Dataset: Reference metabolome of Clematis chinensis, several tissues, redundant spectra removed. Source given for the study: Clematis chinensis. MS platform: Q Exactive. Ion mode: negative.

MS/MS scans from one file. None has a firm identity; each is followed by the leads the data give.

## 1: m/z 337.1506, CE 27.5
strong (>30%): 59.0138 [C2H3O2-] 119.0503 [C8H7O-] 163.0402 [C9H7O3- (C5H18O6 lost)] 175.0976 [C8H15O4- (C6H10O5 lost)] 337.1506 [precursor]
medium (5-30%): 71.0139 [C3H3O2-] 85.0296 [C4H5O2-] 89.0245 [C3H5O3-] 93.0346 [C6H5O-] 101.0245 [C4H5O3-] 113.0246 [C5H5O3-] 119.0358 [C4H7O4-] 129.0922 [C7H13O2-] 191.0563 [C7H11O6- (C7H14O3 lost)]
weak (<5%): 71.0502 [C4H7O-] 99.0816 [C6H11O-] 157.0867 [C8H13O3- (C6H12O6 lost)] 173.0457 [C7H9O5- (C7H16O4 lost)]
-> Ion formula probably C14H25O9-. Confidence 0.89.

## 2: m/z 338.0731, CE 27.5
strong (>30%): 61.9883
medium (5-30%): 59.0139 [C2H3O2-] 60.0171 111.0203 115.0400 [C5H7O3-] 278.0343 278.0959
weak (<5%): 71.0139 89.0246 [C3H5O3-] 101.0245 112.0238 113.0247 116.0436 177.0201 214.8205 300.6876
-> Ion formula probably C11H16NO11-. Confidence 0.69.

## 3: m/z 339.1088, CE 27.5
strong (>30%): 71.0139 [C3H3O2-] 115.0039 [C4H3O4-] 179.1079 [C11H15O2- (C5H4O6 lost)]
medium (5-30%): 130.0878 133.0145 [C4H5O5-] 135.1181 [C10H15-] 223.0975 [C12H15O4- (C4H4O4 lost)] 263.0710 281.0821 309.0770 324.0996
weak (<5%): 59.0139 [C2H3O2-] 96.9602 134.0610 177.0198 180.1109 293.0802 323.0934
-> C16H19O8-; most likely C16H20O8 as [M-H]-. No structure assigned. Confidence 0.80.

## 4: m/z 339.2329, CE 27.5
strong (>30%): 163.1129 [C11H15O- from *c1cc(C)cc(C(C)(C)C)c1O] 339.2329 [precursor]
medium (5-30%): 164.1163
-> Likely 2,2`-Methylenebis(6-tert-butyl-p-cresol), Cc1cc(Cc2cc(C)cc(C(C)(C)C)c2O)c(O)c(C(C)(C)C)c1 (C23H32O2, [M-H]-). Likely class: Benzene and substituted derivatives. Confidence 0.88.
Chance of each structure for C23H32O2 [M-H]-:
  2,2`-Methylenebis(6-tert-butyl-p-cresol), Cc1cc(Cc2cc(C)cc(C(C)(C)C)c2O)c(O)c(C(C)(C)C)c1 0.88
  not listed 0.12

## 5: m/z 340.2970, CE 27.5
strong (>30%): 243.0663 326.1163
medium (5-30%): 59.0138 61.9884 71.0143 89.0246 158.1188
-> By mass alone: 158.1188 C8H16NO2-, 89.0246 C3H5O3-, 71.0143 C3H3O2-, 59.0138 C2H3O2-. Commonly read as 89.0246 (lactate), though other structures fit.

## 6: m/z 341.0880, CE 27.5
strong (>30%): 135.0454 [C8H7O2-] 179.0351 [C9H7O4- (C6H10O5 lost)]
medium (5-30%): 161.0245 [C9H5O3- (C6H12O6 lost)]
weak (<5%): 59.0138 107.0504 133.0301 134.0377 136.0487 180.0385 341.0880 [precursor]
-> Likely Caffeic acid 3-glucoside, O=C(O)C=Cc1ccc(O)c(OC2OC(CO)C(O)C(O)C2O)c1 or a close isomer (C15H18O9, [M-H]-). Likely class: Organooxygen compounds. Confidence 0.87.
Chance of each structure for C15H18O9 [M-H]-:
  Glucocaffeic acid, O=C(O)C=Cc1ccc(OC2OC(CO)C(O)C(O)C2O)c(O)c1 0.10
  Caffeic acid hexoside, O=C(C=Cc1ccc(O)c(O)c1)OC1OC(CO)C(O)C(O)C1O 0.10
  Caffeic acid 3-glucoside, O=C(O)C=Cc1ccc(O)c(OC2OC(CO)C(O)C(O)C2O)c1 0.06
  not listed 0.74

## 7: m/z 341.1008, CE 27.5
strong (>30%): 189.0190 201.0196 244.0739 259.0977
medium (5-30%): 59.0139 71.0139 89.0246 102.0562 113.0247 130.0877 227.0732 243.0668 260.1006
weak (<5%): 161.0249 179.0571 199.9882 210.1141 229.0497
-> By mass alone: 130.0877 C6H12NO2-, 113.0247 C5H5O3-, 102.0562 C4H8NO2-, 89.0246 C3H5O3-, 71.0139 C3H3O2-, 59.0139 C2H3O2-. Commonly read as 89.0246 (lactate), though other structures fit.

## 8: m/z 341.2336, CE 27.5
strong (>30%): 341.2335 [precursor]
medium (5-30%): 84.0218 97.0660 [C6H9O-] 171.1029 [C9H15O3- (C10H18O2 lost)] 193.1235 [C12H17O2- (C7H16O3 lost)] 225.1497 [C13H21O3- (C6H12O2 lost)] 243.1602 [C13H23O4- (C6H10O lost)]
weak (<5%): 59.0137 [C2H3O2-] 69.0347 [C4H5O-] 83.0504 [C5H7O-] 97.0296 [C5H5O2-] 99.0454 [C5H7O2-] 125.0974 [C8H13O-] 137.0974 [C9H13O-] 183.1393 [C11H19O2- (C8H14O3 lost)] 211.1341 [C12H19O3- (C7H14O2 lost)] 253.1443 [C14H21O4- (C5H12O lost)] 291.1974 [C18H27O3- (CH6O2 lost)]
-> Tentatively the lipid FA 18:2;O3 methyl ester (C19H34O5, [M-H]-). Confidence 0.57.

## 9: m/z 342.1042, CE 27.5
strong (>30%): 59.0138 [C2H3O2-] 61.9883 71.0139 [C3H3O2-] 89.0246 [C3H5O3-] 135.0455 [C8H7O2-] 136.0487 179.0350 [C9H7O4- (C2H13NO7 lost)] 180.0387
medium (5-30%): 60.0170 72.0172 85.0293 [C4H5O2-] 90.0278 101.0247 [C4H5O3-] 113.0245 [C5H5O3-] 119.0354 [C4H7O4-] 162.0280 179.0561 [C6H11O6- (C5H9NO5 lost)] 181.0509 [C9H9O4- (C2H11NO7 lost)]
-> Ion formula probably C11H20NO11-. Confidence 0.57.

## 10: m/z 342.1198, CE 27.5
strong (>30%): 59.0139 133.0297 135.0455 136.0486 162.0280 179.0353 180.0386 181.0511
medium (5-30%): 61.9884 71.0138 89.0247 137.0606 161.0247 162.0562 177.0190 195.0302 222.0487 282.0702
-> Precursor loses C6H12O6 to 162.0562. By mass alone: 89.0247 C3H5O3-, 71.0138 C3H3O2-, 59.0139 C2H3O2-.

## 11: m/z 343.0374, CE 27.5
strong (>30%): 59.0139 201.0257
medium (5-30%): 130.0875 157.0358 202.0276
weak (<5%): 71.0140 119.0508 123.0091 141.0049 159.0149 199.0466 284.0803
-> By mass alone: 130.0875 C6H12NO2-, 59.0139 C2H3O2-.

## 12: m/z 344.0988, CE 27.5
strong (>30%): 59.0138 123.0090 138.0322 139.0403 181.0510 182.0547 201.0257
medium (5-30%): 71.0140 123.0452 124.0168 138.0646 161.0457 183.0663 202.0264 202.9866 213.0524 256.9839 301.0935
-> Precursor loses HNCO to 301.0935. By mass alone: 139.0403 C7H7O3-, 123.0452 C7H7O2-, 71.0140 C3H3O2-, 59.0138 C2H3O2-.

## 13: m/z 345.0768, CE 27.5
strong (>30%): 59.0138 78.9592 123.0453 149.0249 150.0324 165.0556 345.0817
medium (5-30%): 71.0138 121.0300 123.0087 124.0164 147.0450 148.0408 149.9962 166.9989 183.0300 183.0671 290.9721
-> By mass alone: 123.0453 C7H7O2-, 71.0138 C3H3O2-, 59.0138 C2H3O2-.

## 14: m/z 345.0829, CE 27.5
strong (>30%): 182.0222 [C8H6O5-•] 183.0299 [C8H7O5- (C6H10O5 lost)] 345.0827 [precursor]
medium (5-30%): 137.0245 [C7H5O3-] 165.0194 [C8H5O4- (C6H12O6 lost)] 181.0143 [C8H5O5- (C6H12O5 lost)]
weak (<5%): 59.0138 [C2H3O2-] 71.0139 83.0140 89.0244 111.0089 121.0299 139.0039 141.0195 153.0196 165.9904 184.0327 195.0295
-> [M-H]- of C14H18O10; a weak lead is CC(=O)c1c(O)cc(O)c(O)c1OC1OC(CO)C(O)C(O)C1O or something close to it. Likely class: Organooxygen compounds. Confidence 0.51.
Chance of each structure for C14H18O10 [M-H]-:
  CC(=O)c1c(O)cc(O)c(O)c1OC1OC(CO)C(O)C(O)C1O 0.14
  CC(=O)c1c(O)cc(O)c(OC2OC(CO)C(O)C(O)C2O)c1O 0.09
  CC(=O)c1c(OC2OC(CO)C(O)C(O)C2O)cc(O)c(O)c1O (in silico) 0.04
  not listed 0.73

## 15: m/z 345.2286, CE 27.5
strong (>30%): 345.2282 [precursor]
medium (5-30%): 183.1395 [C11H19O2- (C7H14O4 lost)] 190.0273 191.0355 211.1343 [C12H19O3- (C6H14O3 lost)] 229.1445 [C12H21O4- (C6H12O2 lost)]
weak (<5%): 57.0345 [C3H5O-] 59.0137 [C2H3O2-] 85.0659 [C5H9O-] 115.0767 [C6H11O2-] 118.0427 [C8H6O-•] 147.0453 [C9H7O2- (C9H26O4 lost)] 162.0322 171.1033 [C9H15O3- (C9H18O3 lost)] 203.0355 209.1185 222.0175 315.2177 [C17H31O5- (CH2O lost)]
-> Tentatively the lipid FA 18:1;O4 (C18H34O6, [M-H]-). Confidence 0.65.

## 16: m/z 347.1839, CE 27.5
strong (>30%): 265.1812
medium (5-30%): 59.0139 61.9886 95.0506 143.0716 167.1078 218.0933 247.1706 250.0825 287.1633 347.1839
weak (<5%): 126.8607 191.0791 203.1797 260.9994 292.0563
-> Precursor loses C2H4O2 to 287.1633. By mass alone: 143.0716 C7H11O3-, 95.0506 C6H7O-, 59.0139 C2H3O2-.

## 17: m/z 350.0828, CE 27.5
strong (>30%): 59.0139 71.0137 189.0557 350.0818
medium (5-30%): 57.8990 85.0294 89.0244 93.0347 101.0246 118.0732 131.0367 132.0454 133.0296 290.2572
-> Tentative formulas, best first: C11H16N3O10-, score 0.12. By mass alone: 101.0246 C4H5O3-, 93.0347 C6H5O-, 89.0244 C3H5O3-, 85.0294 C4H5O2-, 71.0137 C3H3O2-, 59.0139 C2H3O2-. Commonly read as 93.0347 (phenolate), 89.0244 (lactate), though other structures fit.

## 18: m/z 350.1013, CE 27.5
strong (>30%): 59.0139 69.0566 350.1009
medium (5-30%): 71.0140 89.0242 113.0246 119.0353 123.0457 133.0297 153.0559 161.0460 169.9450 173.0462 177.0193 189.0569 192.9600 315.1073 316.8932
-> By mass alone: 153.0559 C8H9O3-, 123.0457 C7H7O2-, 113.0246 C5H5O3-, 89.0242 C3H5O3-, 71.0140 C3H3O2-, 59.0139 C2H3O2-. Commonly read as 113.0246 (hexuronic acid or hexose fragment), 89.0242 (lactate), though other structures fit.

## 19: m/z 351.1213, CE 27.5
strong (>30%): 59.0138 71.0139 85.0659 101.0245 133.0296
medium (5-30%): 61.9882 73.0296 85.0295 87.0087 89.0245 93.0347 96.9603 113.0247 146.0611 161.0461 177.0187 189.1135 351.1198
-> Tentative formulas, best first: C13H23N2O7S-, score 0.11. By mass alone: 113.0247 C5H5O3-, 101.0245 C4H5O3-, 93.0347 C6H5O-, 89.0245 C3H5O3-, 87.0087 C3H3O3-, 85.0659 C5H9O-, 85.0295 C4H5O2-, 73.0296 C3H5O2-, 71.0139 C3H3O2-, 59.0138 C2H3O2-. Commonly read as 113.0247 (hexuronic acid or hexose fragment), 93.0347 (phenolate), 89.0245 (lactate), though other structures fit.

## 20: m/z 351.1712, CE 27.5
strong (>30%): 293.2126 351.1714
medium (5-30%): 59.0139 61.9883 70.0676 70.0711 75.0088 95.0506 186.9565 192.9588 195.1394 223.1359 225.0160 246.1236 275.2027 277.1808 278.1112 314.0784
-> By mass alone: 95.0506 C6H7O-, 75.0088 C2H3O3-, 59.0139 C2H3O2-.

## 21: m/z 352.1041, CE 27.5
strong (>30%): 121.0297 [C7H5O2-] 148.0406 [C8H6NO2-] 191.0563 [C7H11O6- (C9H7NO2 lost)]
medium (5-30%): 85.0295 [C4H5O2-] 93.0347 [C6H5O-]
weak (<5%): 59.0138 87.0089 109.0295 111.0452 122.0332 127.0402 133.0295 134.0332 135.0456 149.0446 161.0248 173.0457 179.0352
-> Ion formula probably C16H18NO8-. Confidence 0.84.

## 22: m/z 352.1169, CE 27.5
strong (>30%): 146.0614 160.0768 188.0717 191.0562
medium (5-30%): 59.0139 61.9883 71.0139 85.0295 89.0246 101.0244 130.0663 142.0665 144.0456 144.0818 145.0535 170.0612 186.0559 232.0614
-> Tentative formulas, best first: C13H23NO8P-, score 0.37. By mass alone: 144.0818 C10H10N-, 142.0665 C10H8N-, 130.0663 C9H8N-, 101.0244 C4H5O3-, 89.0246 C3H5O3-, 85.0295 C4H5O2-, 71.0139 C3H3O2-, 59.0139 C2H3O2-.

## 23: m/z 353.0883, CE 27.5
strong (>30%): 191.0564 [C7H11O6- quinate]
medium (5-30%): 59.0138 [C2H3O2- acetate or sugar cross-ring ion] 85.0297 [C4H5O2-] 93.0347 [C6H5O-] 135.0453 [C8H7O2- from *C=Cc1ccc(O)c(O)c1] 173.0457 [C7H9O5- from *C1CC(O)(C(=O)O)CC(O)C1O] 179.0353 [C9H7O4- caffeate]
weak (<5%): 67.0189 87.0088 96.9601 111.0453 127.0403 134.0376 161.0244 192.0593 237.0558 265.0511 353.0898 [precursor]
-> Likely Chlorogenic Acid, O=C(C=Cc1ccc(O)c(O)c1)OC1CC(O)(C(=O)O)CC(O)C1O (C16H18O9, [M-H]-). Likely class: Organooxygen compounds. Confidence 0.88.
Chance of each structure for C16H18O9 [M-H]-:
  Chlorogenic Acid, O=C(C=Cc1ccc(O)c(O)c1)OC1CC(O)(C(=O)O)CC(O)C1O 0.88
  not listed 0.12

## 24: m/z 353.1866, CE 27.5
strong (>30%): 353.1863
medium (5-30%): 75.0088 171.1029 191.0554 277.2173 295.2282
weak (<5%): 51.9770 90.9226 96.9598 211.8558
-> By mass alone: 171.1029 C9H15O3-, 75.0088 C2H3O3-.

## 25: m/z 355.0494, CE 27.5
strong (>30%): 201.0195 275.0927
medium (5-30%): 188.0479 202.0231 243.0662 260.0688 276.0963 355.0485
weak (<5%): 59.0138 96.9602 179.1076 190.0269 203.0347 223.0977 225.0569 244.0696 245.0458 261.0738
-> Tentative formulas, best first: C15H15O8S-, score 0.69. If right, neutral C15H16O8S, [M-H]-. Assuming C15H15O8S-: main product ions: 275.0927 C15H15O5-, 243.0662 C14H11O4-. Precursor loses SO3 to 275.0927.
